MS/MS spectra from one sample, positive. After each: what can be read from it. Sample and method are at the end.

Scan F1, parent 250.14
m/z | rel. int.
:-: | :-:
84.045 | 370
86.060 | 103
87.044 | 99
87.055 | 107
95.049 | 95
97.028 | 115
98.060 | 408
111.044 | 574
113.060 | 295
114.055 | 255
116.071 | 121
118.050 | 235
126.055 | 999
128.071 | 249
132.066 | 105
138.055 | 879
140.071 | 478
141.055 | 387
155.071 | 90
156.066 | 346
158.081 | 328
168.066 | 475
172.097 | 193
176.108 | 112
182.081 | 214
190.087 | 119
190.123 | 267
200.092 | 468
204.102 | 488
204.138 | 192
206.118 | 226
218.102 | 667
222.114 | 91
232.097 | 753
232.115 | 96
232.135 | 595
Fragments with one fitting formula: 172.097 C8H14NO3+, 158.081 C7H12NO3+, 156.066 C7H10NO3+, 155.071 C8H11O3+, 141.055 C7H9O3+, 132.066 C5H10NO3+, 128.071 C6H10NO2+, 126.055 C6H8NO2+, 118.050 C4H8NO3+, 116.071 C5H10NO2+, 114.055 C5H8NO2+, 113.060 C6H9O2+, 111.044 C6H7O2+, 98.060 C5H8NO+, 97.028 C5H5O2+, 95.049 C6H7O+, 87.055 C3H7N2O+, 87.044 C4H7O2+, 86.060 C4H8NO+, 84.045 C4H6NO+. Commonly read as 84.045 (glutamate or glutamine fragment), though other structures fit. tR 1.4 min.

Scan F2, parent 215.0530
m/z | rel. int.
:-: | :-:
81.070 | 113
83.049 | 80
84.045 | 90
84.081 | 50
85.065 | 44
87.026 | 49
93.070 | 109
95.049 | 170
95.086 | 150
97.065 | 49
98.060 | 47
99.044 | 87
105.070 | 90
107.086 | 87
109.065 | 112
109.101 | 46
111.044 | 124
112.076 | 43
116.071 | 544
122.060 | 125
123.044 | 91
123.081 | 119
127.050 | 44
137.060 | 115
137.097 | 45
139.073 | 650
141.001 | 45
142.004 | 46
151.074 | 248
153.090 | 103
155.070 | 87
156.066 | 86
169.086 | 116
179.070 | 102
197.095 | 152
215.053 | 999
Fragments with one fitting formula: 122.060 C7H8NO+, 99.044 C5H7O2+, 85.065 C5H9O+, 84.045 C4H6NO+, 83.049 C5H7O+. tR 1.4 min.

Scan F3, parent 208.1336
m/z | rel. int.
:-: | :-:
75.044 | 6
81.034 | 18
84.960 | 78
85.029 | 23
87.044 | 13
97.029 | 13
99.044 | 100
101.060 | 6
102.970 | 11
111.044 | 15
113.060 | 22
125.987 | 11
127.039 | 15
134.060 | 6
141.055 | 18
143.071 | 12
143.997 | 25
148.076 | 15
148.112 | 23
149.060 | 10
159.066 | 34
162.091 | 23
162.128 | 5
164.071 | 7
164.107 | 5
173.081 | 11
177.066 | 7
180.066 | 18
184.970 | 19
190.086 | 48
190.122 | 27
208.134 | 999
Fragments with one fitting formula: 164.107 C10H14NO+, 162.128 C11H16N+, 148.112 C10H14N+, 113.060 C6H9O2+, 111.044 C6H7O2+, 101.060 C5H9O2+, 99.044 C5H7O2+, 97.029 C5H5O2+, 87.044 C4H7O2+, 85.029 C4H5O2+, 81.034 C5H5O+, 75.044 C3H7O2+. tR 1.4 min.

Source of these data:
Source given for the study: environmental samples
Instrument: Q Exactive
Sample: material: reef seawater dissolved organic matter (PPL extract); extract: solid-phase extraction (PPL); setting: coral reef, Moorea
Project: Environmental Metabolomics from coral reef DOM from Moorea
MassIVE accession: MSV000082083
